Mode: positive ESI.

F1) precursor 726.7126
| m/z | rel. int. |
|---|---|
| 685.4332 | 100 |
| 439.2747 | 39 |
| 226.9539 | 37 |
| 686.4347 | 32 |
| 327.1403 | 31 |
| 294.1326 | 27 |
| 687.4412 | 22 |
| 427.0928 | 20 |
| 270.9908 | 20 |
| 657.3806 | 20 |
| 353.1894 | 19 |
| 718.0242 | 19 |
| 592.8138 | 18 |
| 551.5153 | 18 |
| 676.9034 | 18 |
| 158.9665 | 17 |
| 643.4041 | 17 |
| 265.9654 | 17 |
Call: Tentative composition C49H92NO2+. Some main peaks are unassigned, so the spectrum may be mixed. Retention 11.9 min.

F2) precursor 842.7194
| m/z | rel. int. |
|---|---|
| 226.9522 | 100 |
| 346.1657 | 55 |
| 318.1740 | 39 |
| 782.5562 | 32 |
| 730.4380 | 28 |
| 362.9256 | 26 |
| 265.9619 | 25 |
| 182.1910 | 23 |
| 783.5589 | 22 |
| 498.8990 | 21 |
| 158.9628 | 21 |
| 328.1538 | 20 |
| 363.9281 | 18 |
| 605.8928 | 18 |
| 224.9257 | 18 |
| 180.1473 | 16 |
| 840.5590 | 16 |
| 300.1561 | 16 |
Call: Tentative composition C54H92N5O2+. This ion alone may not settle the call. Some main peaks are unassigned, so the spectrum may be mixed. Retention 12.1 min.

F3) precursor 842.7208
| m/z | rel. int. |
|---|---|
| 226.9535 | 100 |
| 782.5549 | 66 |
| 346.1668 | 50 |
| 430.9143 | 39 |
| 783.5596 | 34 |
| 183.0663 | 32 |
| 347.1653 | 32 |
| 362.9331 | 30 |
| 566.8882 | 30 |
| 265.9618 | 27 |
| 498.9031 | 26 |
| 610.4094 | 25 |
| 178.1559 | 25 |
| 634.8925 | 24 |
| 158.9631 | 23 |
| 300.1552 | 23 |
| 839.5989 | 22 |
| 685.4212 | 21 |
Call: Tentative composition C54H92N5O2+. This ion alone may not settle the call. Some main peaks are unassigned, so the spectrum may be mixed. Retention 12.2 min.

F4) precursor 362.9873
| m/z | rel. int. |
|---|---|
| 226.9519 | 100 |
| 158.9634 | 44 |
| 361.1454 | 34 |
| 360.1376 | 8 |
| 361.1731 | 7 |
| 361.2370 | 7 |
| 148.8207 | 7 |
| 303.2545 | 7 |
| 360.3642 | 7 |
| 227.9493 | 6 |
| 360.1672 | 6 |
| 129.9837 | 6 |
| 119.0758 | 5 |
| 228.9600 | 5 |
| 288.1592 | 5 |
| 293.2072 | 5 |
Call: Likely inorganic or metal-containing ion. (p = 0.80). Retention 12.3 min.

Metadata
Species: Cyanobacteria
Mass spectrometer: maXis
Preparation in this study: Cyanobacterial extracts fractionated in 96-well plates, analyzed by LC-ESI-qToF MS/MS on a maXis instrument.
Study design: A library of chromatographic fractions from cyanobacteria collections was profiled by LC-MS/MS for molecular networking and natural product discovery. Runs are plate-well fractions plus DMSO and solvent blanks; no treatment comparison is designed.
Method: LC-ESI-qToF MS/MS, maXis
Data set: Cyanobacteria
